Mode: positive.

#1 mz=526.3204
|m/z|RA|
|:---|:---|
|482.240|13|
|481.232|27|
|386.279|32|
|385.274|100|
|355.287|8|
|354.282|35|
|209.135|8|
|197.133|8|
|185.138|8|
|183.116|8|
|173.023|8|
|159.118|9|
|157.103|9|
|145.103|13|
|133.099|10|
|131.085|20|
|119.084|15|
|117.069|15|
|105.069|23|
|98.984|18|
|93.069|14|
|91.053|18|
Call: Best ion formula, uncertain: C28H48NO6S+. This spectrum alone may not be enough to confirm it. (p = 0.71). Retention time: 5.2 min.

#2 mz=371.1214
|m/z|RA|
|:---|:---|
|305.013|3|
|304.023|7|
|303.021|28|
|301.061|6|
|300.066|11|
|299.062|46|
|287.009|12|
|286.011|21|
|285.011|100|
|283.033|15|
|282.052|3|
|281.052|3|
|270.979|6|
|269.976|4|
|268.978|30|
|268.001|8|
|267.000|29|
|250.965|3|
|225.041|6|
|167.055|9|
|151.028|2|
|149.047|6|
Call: Reads as siloxane background ion. (p = 0.95). Retention time: 10.1 min.

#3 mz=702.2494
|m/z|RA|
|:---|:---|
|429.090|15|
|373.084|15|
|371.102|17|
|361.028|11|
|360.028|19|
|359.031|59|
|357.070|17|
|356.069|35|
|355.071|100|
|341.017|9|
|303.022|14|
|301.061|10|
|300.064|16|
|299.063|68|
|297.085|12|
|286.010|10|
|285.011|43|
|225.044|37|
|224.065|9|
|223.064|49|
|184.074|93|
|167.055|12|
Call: Reads as siloxane background ion. (p = 0.95). Retention time: 12.6 min.

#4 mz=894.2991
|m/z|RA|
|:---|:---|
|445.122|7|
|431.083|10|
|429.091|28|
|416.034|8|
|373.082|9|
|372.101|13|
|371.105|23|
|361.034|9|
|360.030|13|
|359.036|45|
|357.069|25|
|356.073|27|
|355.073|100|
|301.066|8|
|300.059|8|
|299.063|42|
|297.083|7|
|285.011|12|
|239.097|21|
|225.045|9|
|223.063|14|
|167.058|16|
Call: Reads as siloxane background ion. (p = 0.95). Retention time: 14.3 min.

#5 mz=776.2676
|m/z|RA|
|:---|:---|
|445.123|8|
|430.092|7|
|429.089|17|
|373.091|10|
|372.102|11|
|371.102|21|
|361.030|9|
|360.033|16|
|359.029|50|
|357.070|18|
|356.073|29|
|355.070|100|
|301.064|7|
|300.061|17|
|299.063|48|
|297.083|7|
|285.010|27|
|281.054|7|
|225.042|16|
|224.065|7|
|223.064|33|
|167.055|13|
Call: Reads as siloxane background ion. A better scan would help confirm this. (p = 0.93). Retention time: 13.5 min.

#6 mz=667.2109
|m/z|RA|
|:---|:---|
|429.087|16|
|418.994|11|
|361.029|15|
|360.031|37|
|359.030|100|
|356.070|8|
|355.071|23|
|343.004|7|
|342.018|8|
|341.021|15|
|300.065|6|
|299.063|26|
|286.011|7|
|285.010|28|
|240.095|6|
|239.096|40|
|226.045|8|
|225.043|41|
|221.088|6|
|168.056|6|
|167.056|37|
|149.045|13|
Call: Reads as siloxane background ion. (p = 0.95). Retention time: 12.6 min.

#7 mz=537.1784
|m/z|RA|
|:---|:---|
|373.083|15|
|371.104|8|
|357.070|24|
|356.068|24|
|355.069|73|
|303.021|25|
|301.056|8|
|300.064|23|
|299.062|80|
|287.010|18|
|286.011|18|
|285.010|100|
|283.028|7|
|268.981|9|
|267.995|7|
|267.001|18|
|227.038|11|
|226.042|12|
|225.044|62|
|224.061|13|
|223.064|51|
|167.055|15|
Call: Reads as siloxane background ion. (p = 0.95). Retention time: 10.1 min.

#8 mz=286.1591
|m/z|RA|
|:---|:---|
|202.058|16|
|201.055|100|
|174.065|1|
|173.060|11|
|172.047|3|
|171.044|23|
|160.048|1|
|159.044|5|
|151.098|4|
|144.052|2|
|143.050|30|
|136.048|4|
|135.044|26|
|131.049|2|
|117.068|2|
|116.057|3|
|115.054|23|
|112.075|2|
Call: Best ion formula, uncertain: C16H20N3O2+. (p = 0.65). Retention time: 4.2 min.

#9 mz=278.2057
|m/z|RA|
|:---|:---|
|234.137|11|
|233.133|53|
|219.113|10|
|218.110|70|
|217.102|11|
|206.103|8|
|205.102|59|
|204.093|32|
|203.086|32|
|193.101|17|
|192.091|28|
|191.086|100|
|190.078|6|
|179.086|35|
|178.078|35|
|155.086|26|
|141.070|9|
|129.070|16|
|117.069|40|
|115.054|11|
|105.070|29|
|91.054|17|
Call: Probably not a sample metabolite as such: calcium adduct ion, CaC12H32NO3+. (p = 0.51). Retention time: 3.1 min.

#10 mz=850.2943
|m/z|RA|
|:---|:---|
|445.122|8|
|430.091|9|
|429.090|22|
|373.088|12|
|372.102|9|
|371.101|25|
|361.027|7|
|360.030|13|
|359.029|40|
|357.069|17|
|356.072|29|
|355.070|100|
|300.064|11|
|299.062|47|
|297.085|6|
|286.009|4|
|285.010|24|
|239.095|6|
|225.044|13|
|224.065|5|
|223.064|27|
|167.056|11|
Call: Reads as siloxane background ion. (p = 0.95). Retention time: 14.3 min.

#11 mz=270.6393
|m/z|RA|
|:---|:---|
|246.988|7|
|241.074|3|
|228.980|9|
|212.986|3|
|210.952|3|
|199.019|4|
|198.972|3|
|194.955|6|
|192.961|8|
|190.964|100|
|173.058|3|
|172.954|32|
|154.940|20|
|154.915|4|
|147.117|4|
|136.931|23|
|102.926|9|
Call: Reads as inorganic or metal-containing ion. (p = 0.80). Retention time: 5.2 min.

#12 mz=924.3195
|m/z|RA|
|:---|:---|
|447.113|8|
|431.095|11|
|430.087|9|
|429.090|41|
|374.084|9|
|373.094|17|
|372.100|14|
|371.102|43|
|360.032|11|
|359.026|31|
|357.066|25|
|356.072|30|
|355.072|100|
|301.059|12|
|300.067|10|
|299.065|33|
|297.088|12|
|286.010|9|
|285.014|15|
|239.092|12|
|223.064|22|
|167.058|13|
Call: Reads as siloxane background ion. (p = 0.95). Retention time: 15.1 min.

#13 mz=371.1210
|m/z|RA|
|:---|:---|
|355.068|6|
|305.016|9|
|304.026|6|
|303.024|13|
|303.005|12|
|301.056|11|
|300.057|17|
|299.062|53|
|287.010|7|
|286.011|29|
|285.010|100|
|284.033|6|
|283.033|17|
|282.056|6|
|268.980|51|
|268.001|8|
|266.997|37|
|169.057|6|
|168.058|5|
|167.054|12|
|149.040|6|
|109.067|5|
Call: Reads as siloxane background ion. (p = 0.95). Retention time: 11.4 min.

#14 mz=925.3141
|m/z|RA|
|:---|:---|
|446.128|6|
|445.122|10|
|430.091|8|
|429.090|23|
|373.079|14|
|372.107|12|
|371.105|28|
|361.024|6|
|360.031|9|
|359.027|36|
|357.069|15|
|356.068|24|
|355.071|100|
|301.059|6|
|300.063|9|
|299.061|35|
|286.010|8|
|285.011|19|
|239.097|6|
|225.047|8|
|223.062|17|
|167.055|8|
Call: Reads as siloxane background ion. (p = 0.95). Retention time: 15.1 min.

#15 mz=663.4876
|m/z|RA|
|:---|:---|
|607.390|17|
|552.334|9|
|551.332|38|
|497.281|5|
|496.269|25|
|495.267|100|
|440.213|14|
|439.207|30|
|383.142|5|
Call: Best ion formula, uncertain: C36H68N2NaO7+. Another ion of the same compound would help confirm this. Some main peaks are unassigned, so the spectrum may be mixed. Retention time: 15.7 min.

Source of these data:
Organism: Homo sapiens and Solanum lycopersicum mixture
Mass spectrometer: maXis
Study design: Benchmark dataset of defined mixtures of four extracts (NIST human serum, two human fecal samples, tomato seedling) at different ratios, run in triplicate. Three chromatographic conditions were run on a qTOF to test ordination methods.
Serum percent: 100
Material: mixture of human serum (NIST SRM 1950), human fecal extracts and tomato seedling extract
Extract: 70/30 methanol/water, SPE Oasis HLB
Data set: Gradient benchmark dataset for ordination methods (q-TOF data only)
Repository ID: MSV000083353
